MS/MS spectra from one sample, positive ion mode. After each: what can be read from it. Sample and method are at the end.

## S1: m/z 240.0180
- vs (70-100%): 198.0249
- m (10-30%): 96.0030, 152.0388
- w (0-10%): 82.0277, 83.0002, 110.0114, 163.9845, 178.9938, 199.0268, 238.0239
Reads as metal adduct ion. It comes off at 3.3 min.

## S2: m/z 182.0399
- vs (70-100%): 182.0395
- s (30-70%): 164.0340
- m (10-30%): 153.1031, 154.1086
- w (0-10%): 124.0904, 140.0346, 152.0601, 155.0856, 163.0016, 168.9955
Not annotated. It comes off at 5.7 min.

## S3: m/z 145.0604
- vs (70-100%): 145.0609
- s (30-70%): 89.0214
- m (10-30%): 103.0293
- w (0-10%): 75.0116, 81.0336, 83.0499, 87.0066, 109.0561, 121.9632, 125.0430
Small ions: 89.0214 C3H5O3+, 87.0066 C3H3O3+. It comes off at 3.5 min.

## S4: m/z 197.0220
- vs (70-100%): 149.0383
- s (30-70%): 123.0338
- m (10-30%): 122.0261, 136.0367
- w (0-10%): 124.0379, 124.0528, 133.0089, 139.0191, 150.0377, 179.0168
Candidate ion formulas, none certain: C4H9N2O5S+ 0.19. It comes off at 3.1 min.

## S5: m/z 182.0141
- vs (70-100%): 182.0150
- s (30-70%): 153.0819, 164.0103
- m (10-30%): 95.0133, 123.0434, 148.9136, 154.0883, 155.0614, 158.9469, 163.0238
Unknown. It comes off at 4.2 min.

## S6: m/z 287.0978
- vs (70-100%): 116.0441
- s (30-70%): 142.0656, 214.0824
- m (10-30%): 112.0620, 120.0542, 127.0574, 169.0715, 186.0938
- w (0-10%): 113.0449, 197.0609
Small ions: 142.0656 C10H8N+. Candidate ion formulas, none certain: C10H15N4O6+ 0.09. It comes off at 2.3 min.

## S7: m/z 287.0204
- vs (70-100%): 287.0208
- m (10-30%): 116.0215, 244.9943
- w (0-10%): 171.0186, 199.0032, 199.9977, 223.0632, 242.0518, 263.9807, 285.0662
No annotation. It comes off at 3.6 min.

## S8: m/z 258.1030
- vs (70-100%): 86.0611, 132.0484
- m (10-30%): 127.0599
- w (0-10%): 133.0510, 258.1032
Small ions: 86.0611 C4H8NO+. It comes off at 3.7 min.

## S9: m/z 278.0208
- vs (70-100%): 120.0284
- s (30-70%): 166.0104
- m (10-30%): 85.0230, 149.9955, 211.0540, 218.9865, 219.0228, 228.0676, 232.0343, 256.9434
No confident match or formula. It comes off at 3.4 min.

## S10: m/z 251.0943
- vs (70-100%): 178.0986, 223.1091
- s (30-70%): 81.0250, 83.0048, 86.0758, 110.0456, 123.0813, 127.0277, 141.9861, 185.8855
Small ions: 123.0813 C8H11O+. It comes off at 5.8 min.

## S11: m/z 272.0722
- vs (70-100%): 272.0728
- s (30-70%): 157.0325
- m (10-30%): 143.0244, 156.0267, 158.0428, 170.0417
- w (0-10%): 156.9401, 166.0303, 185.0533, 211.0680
Unassigned. It comes off at 4.4 min.

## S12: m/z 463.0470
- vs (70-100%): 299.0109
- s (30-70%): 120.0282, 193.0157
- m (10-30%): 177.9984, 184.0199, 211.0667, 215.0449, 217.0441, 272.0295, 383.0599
Candidate ion formulas, none certain: C16H19N2O10S2+ 0.29. It comes off at 3.5 min.

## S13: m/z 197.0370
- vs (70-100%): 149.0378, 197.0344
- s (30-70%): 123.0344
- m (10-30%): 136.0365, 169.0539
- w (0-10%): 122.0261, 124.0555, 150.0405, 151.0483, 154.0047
Candidate ion formulas, none certain: C8H9N2O2S+ 0.26. It comes off at 3.0 min.

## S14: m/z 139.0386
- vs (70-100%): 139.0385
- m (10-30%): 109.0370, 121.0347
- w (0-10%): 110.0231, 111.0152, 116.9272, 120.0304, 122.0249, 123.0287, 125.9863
The ion is C7H7O3+. A better scan would help confirm this. It comes off at 4.4 min.

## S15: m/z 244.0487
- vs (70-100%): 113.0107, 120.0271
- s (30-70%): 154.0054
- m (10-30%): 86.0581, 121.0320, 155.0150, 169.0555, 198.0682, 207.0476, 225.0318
No confident match or formula. It comes off at 3.4 min.

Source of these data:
Organism or sample type: Escherichia coli
Mass spectrometer: maXis 4G
Extract: solid-phase extraction, methanol eluate
Material: culture supernatant
Medium: tryptic soy broth
Data set: AMG Bloom Attack
Repository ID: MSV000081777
